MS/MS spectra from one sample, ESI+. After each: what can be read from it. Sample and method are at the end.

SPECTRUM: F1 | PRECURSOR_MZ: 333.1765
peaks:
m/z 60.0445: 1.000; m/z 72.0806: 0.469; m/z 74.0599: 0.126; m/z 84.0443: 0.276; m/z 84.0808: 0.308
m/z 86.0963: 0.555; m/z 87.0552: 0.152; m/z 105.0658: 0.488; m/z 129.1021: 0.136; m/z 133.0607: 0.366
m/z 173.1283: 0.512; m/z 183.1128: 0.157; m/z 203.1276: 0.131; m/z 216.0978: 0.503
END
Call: Tentatively Ser-Gln-Val, CC(C)C(NC(=O)C(CCC(N)=O)NC(=O)C(N)CO)C(=O)O or a related isomer (C13H24N4O6, [M+H]+). tR 1.1 min.
Assigned peaks: 60.0445: C2H6NO+; 72.0806: C4H10N+; 74.0599: C3H8NO+; 84.0443: C4H6NO+; 84.0808: C5H10N+; 86.0963: C5H12N+; 87.0552: C3H7N2O+; 105.0658: C3H9N2O2+; 129.1021: C6H13N2O+; 133.0607: C4H9N2O3+; 173.1283: C8H17N2O2+ loss of C5H8N2O4; 183.1128: C9H15N2O2+ loss of C4H10N2O4; 203.1276: C10H19O4+ loss of C3H6N4O2; 216.0978: C8H14N3O4+ loss of C5H11NO2
Possible structures for C13H24N4O6 [M+H]+ (probability): Ser-Gln-Val, CC(C)C(NC(=O)C(CCC(N)=O)NC(=O)C(N)CO)C(=O)O, p=0.65; not listed, p=0.35

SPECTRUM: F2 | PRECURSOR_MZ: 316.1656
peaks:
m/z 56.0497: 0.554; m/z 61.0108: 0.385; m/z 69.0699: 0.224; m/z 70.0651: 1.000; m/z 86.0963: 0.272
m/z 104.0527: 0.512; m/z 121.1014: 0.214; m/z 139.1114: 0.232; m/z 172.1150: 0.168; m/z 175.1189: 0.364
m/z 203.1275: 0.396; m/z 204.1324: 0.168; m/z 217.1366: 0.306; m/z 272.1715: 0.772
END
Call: By mass alone: 139.1114 C9H15O+, 121.1014 C9H13+, 86.0963 C5H12N+, 70.0651 C4H8N+, 69.0699 C5H9+, 56.0497 C3H6N+. Possible markers: 86.0963 (leucine or isoleucine immonium), 70.0651 (proline immonium). No formula scored well. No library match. tR 3.2 min.

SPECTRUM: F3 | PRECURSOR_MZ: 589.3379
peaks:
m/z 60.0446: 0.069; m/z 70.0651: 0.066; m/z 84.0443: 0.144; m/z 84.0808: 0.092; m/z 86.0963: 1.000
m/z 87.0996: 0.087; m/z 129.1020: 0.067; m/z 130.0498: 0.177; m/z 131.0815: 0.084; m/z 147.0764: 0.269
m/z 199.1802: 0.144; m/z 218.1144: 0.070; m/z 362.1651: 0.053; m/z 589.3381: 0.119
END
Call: Ion C26H49N6O7S+, likely [M+H]+ of C26H48N6O7S; structure open. Likely class: Polypeptides. This scan alone may not settle the call. tR 3.3 min.
Assigned peaks: 60.0446: C2H6NO+; 70.0651: C4H8N+; 84.0443: C4H6NO+; 84.0808: C5H10N+; 86.0963: C5H12N+; 129.1020: C6H13N2O+; 130.0498: C5H8NO3+; 131.0815: C5H11N2O2+; 147.0764: C5H11N2O3+; 199.1802: C11H23N2O+; 589.3381: C26H49N6O7S+ precursor

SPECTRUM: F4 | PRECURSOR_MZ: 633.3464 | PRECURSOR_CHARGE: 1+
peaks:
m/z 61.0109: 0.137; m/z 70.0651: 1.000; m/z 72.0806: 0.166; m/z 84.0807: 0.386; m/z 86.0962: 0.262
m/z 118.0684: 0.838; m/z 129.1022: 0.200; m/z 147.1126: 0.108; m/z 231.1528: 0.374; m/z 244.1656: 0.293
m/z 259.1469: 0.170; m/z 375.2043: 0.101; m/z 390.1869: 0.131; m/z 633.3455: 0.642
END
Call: By mass alone: 147.1126 C6H15N2O2+, 129.1022 C6H13N2O+, 86.0962 C5H12N+, 84.0807 C5H10N+, 72.0806 C4H10N+, 70.0651 C4H8N+. Possible markers: 86.0962 (leucine or isoleucine immonium), 84.0807 (lysine or pipecolate immonium), 70.0651 (proline immonium). No formula scored well. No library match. tR 3.6 min.

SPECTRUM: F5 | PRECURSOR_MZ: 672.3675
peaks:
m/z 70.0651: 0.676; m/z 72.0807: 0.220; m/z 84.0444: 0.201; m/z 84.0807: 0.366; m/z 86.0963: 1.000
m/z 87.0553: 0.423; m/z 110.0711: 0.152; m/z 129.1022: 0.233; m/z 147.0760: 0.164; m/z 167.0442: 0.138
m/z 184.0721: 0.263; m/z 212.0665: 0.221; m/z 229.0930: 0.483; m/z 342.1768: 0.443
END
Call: By mass alone: 147.0760 C5H11N2O3+, 129.1022 C6H13N2O+, 110.0711 C5H8N3+, 87.0553 C3H7N2O+, 86.0963 C5H12N+, 84.0807 C5H10N+, 84.0444 C4H6NO+, 72.0807 C4H10N+, 70.0651 C4H8N+. Possible markers: 110.0711 (histidine immonium), 84.0807 (lysine or pipecolate immonium), 84.0444 (glutamate or glutamine fragment). No formula scored well. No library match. tR 3.7 min.

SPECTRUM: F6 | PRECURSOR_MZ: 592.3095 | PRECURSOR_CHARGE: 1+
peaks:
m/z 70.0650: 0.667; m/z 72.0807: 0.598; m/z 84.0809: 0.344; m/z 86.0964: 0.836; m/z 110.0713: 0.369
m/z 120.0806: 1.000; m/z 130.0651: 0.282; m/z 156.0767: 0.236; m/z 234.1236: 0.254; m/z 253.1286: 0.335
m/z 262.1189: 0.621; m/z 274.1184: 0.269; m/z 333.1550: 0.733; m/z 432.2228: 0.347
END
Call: Ion C27H42N7O8+, likely [M+H]+ of C27H41N7O8; structure open. Likely class: Polypeptides. tR 3.9 min.
Assigned peaks: 70.0650: C4H8N+; 72.0807: C4H10N+; 84.0809: C5H10N+; 86.0964: C5H12N+; 110.0713: C5H8N3+; 120.0806: C8H10N+; 130.0651: C9H8N+; 156.0767: C6H10N3O2+; 234.1236: C12H16N3O2+; 262.1189: C13H16N3O3+; 274.1184: C14H16N3O3+; 432.2228: C21H30N5O5+ loss of C6H12N2O3
Possible structures for C27H41N7O8 [M+H]+ (probability): CC(NC(=O)C(C)NC(=O)C(NC(=O)C(C)NC(=O)C(Cc1ccccc1)NC(=O)C(N)CC(N)=O)C(C)C)C(=O)O (in silico), p=0.17; not listed, p=0.83

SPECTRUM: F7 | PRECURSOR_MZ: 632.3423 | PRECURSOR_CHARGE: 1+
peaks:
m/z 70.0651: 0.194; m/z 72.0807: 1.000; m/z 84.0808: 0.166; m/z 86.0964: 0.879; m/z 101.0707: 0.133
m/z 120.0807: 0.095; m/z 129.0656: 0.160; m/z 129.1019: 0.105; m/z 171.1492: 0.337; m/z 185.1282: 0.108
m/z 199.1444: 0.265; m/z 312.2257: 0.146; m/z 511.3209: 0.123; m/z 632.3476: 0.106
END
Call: By mass alone: 171.1492 C9H19N2O+, 129.1019 C6H13N2O+, 129.0656 C5H9N2O2+, 120.0807 C8H10N+, 101.0707 C4H9N2O+, 86.0964 C5H12N+, 84.0808 C5H10N+, 72.0807 C4H10N+, 70.0651 C4H8N+. Possible markers: 86.0964 (leucine or isoleucine immonium), 84.0808 (lysine or pipecolate immonium), 70.0651 (proline immonium). No formula scored well. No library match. tR 3.9 min.

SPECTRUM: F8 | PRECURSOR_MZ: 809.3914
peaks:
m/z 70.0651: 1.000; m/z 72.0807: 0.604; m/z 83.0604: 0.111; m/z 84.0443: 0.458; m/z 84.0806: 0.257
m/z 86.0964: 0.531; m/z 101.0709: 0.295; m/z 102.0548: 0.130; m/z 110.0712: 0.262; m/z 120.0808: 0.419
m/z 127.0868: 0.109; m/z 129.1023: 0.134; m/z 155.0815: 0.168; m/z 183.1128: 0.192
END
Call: By mass alone: 155.0815 C7H11N2O2+, 129.1023 C6H13N2O+, 127.0868 C6H11N2O+, 120.0808 C8H10N+, 110.0712 C5H8N3+, 102.0548 C4H8NO2+, 101.0709 C4H9N2O+, 86.0964 C5H12N+, 84.0806 C5H10N+, 84.0443 C4H6NO+, 83.0604 C4H7N2+, 72.0807 C4H10N+, 70.0651 C4H8N+. Possible markers: 120.0808 (phenylalanine immonium), 110.0712 (histidine immonium), 86.0964 (leucine or isoleucine immonium). No formula scored well. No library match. tR 4.2 min.

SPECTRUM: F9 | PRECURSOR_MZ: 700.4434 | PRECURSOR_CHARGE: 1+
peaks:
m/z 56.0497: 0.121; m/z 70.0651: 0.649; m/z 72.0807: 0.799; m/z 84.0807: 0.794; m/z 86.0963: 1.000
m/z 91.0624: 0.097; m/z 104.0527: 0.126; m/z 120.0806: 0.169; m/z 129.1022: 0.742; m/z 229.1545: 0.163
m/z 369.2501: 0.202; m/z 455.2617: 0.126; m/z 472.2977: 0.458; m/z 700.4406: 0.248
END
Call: By mass alone: 129.1022 C6H13N2O+, 120.0806 C8H10N+, 86.0963 C5H12N+, 84.0807 C5H10N+, 72.0807 C4H10N+, 70.0651 C4H8N+, 56.0497 C3H6N+. Possible markers: 120.0806 (phenylalanine immonium), 86.0963 (leucine or isoleucine immonium), 84.0807 (lysine or pipecolate immonium). No formula scored well. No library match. tR 4.4 min.

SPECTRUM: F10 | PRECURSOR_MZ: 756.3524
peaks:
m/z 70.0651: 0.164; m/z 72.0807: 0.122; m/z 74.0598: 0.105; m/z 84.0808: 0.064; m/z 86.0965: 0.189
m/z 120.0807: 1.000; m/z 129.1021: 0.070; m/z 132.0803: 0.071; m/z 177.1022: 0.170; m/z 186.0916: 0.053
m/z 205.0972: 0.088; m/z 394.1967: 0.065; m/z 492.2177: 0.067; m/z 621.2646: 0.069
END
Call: By mass alone: 132.0803 C9H10N+, 129.1021 C6H13N2O+, 120.0807 C8H10N+, 86.0965 C5H12N+, 84.0808 C5H10N+, 74.0598 C3H8NO+, 72.0807 C4H10N+, 70.0651 C4H8N+. Possible markers: 120.0807 (phenylalanine immonium), 86.0965 (leucine or isoleucine immonium), 70.0651 (proline immonium). No formula scored well. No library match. tR 4.5 min.

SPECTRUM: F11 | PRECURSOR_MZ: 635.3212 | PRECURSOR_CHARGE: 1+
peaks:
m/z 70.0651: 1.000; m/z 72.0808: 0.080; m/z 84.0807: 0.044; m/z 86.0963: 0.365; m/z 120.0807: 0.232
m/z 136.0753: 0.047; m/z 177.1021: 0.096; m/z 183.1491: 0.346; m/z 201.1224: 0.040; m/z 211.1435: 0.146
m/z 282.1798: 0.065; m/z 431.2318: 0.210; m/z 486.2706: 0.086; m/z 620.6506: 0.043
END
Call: Ion C30H47N6O7S+, likely [M+H]+ of C30H46N6O7S; structure open. Likely class: Polypeptides. tR 4.6 min.
Assigned peaks: 70.0651: C4H8N+; 72.0808: C4H10N+; 84.0807: C5H10N+; 86.0963: C5H12N+; 120.0807: C8H10N+; 136.0753: C8H10NO+; 177.1021: C10H13N2O+; 183.1491: C10H19N2O+; 211.1435: C11H19N2O2+; 486.2706: C25H36N5O5+ loss of C5H11NO2S

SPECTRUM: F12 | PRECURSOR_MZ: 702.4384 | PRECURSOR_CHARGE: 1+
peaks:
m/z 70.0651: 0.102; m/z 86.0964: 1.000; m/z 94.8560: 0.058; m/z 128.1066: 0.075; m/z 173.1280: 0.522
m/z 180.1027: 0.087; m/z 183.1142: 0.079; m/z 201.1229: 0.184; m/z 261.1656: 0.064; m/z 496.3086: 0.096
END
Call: By mass alone: 173.1280 C8H17N2O2+, 128.1066 C7H14NO+, 86.0964 C5H12N+, 70.0651 C4H8N+. Possible markers: 86.0964 (leucine or isoleucine immonium). No formula scored well. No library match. tR 5.0 min.

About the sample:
Species: Mus musculus
MS platform: Q Exactive
Genotype: heterozygous Baat knockout
Material: feces
Extract: 70% methanol
Title: BAAT knockout mouse metabolome
Keywords: Mouse, bile acid, BAAT
